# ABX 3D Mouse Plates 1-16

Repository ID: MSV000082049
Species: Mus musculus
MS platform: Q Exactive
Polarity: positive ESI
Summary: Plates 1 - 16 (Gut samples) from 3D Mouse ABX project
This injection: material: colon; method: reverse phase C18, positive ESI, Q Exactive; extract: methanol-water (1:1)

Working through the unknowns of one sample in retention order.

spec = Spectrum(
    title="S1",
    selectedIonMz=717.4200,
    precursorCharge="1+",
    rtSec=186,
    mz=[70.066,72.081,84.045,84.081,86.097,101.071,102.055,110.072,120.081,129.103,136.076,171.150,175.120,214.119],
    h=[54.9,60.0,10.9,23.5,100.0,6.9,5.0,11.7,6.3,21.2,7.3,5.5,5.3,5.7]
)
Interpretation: Ion formula probably C36H57N6O9+. The call may need more than this one scan.
Assigned peaks: 70.066: C4H8N+; 72.081: C4H10N+; 84.045: C4H6NO+; 84.081: C5H10N+; 86.097: C5H12N+; 101.071: C4H9N2O+; 102.055: C4H8NO2+; 110.072: C5H8N3+; 120.081: C8H10N+; 129.103: C6H13N2O+; 136.076: C8H10NO+; 171.150: C9H19N2O+; 175.120: C6H15N4O2+; 214.119: C9H16N3O3+

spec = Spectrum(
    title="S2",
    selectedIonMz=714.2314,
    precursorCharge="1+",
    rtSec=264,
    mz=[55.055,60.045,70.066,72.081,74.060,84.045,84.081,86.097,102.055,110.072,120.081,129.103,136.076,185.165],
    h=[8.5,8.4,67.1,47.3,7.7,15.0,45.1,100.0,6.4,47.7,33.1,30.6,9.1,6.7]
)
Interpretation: Fragments with one fitting formula: 136.076 C8H10NO+, 129.103 C6H13N2O+, 120.081 C8H10N+, 110.072 C5H8N3+, 102.055 C4H8NO2+, 86.097 C5H12N+, 84.081 C5H10N+, 84.045 C4H6NO+, 74.060 C3H8NO+, 72.081 C4H10N+, 70.066 C4H8N+, 60.045 C2H6NO+, 55.055 C4H7+. Commonly read as 120.081 (phenylalanine immonium), 110.072 (histidine immonium), 86.097 (leucine or isoleucine immonium), though other structures fit. Candidate ion formulas, none certain: C25H40N5O19+ 0.16.

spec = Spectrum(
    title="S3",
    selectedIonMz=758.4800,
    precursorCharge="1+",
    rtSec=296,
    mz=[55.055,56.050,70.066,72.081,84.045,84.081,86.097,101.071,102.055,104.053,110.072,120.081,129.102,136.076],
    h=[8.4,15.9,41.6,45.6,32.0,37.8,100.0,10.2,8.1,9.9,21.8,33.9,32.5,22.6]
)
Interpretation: Fragments with one fitting formula: 136.076 C8H10NO+, 129.102 C6H13N2O+, 120.081 C8H10N+, 110.072 C5H8N3+, 102.055 C4H8NO2+, 101.071 C4H9N2O+, 86.097 C5H12N+, 84.081 C5H10N+, 84.045 C4H6NO+, 72.081 C4H10N+, 70.066 C4H8N+, 56.050 C3H6N+, 55.055 C4H7+. Commonly read as 136.076 (tyrosine immonium), 120.081 (phenylalanine immonium), 110.072 (histidine immonium), though other structures fit. Candidate ion formulas, none certain: C38H68N3O12+ 0.29.

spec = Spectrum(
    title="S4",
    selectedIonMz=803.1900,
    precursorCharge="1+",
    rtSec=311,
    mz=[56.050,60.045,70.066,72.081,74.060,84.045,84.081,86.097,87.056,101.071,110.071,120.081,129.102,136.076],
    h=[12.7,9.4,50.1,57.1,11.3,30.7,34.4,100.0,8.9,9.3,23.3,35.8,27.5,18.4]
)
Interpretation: Fragments with one fitting formula: 136.076 C8H10NO+, 129.102 C6H13N2O+, 120.081 C8H10N+, 110.071 C5H8N3+, 101.071 C4H9N2O+, 87.056 C3H7N2O+, 86.097 C5H12N+, 84.081 C5H10N+, 84.045 C4H6NO+, 74.060 C3H8NO+, 72.081 C4H10N+, 70.066 C4H8N+, 60.045 C2H6NO+, 56.050 C3H6N+. Commonly read as 136.076 (tyrosine immonium), 120.081 (phenylalanine immonium), 110.071 (histidine immonium), though other structures fit.

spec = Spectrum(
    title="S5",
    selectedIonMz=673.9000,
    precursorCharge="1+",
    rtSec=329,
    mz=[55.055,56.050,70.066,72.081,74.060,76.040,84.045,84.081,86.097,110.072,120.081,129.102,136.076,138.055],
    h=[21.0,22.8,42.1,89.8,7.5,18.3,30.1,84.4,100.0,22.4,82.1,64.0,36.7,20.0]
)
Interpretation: Fragments with one fitting formula: 136.076 C8H10NO+, 129.102 C6H13N2O+, 120.081 C8H10N+, 110.072 C5H8N3+, 86.097 C5H12N+, 84.081 C5H10N+, 84.045 C4H6NO+, 76.040 C2H6NO2+, 74.060 C3H8NO+, 72.081 C4H10N+, 70.066 C4H8N+, 56.050 C3H6N+, 55.055 C4H7+. Commonly read as 136.076 (tyrosine immonium), 120.081 (phenylalanine immonium), 110.072 (histidine immonium), though other structures fit.

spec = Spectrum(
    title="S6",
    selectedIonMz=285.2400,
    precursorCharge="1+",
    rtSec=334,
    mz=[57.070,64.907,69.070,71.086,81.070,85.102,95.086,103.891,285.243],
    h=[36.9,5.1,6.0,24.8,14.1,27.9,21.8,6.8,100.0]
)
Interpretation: Fragments with one fitting formula: 85.102 C6H13+, 81.070 C6H9+, 71.086 C5H11+, 69.070 C5H9+, 57.070 C4H9+.

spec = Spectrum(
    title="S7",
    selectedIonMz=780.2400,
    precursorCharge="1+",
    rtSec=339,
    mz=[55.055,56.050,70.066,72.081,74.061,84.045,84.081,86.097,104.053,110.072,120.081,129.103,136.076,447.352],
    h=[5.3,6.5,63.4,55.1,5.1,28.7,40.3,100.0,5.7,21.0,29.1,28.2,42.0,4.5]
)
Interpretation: Fragments with one fitting formula: 136.076 C8H10NO+, 129.103 C6H13N2O+, 120.081 C8H10N+, 86.097 C5H12N+, 84.081 C5H10N+, 84.045 C4H6NO+, 74.061 C3H8NO+, 72.081 C4H10N+, 70.066 C4H8N+, 56.050 C3H6N+, 55.055 C4H7+. Commonly read as 136.076 (tyrosine immonium), 120.081 (phenylalanine immonium), 86.097 (leucine or isoleucine immonium), though other structures fit.

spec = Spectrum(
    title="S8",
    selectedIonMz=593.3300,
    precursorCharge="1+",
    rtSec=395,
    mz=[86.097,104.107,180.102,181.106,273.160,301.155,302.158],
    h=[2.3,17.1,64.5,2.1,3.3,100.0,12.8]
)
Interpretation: Fragments with one fitting formula: 104.107 C5H14NO+. Commonly read as 104.107 (choline), though other structures fit.

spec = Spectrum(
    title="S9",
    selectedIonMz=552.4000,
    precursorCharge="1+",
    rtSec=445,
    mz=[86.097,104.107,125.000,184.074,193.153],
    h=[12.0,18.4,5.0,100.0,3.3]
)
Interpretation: C28H59NO7P+; most likely C28H58NO7P as [M+H]+. No structure assigned. Likely class: Glycerophospholipids.
Assigned peaks: 86.097: C5H12N+; 104.107: C5H14NO+; 125.000: C2H6O4P+; 184.074: C5H15NO4P+
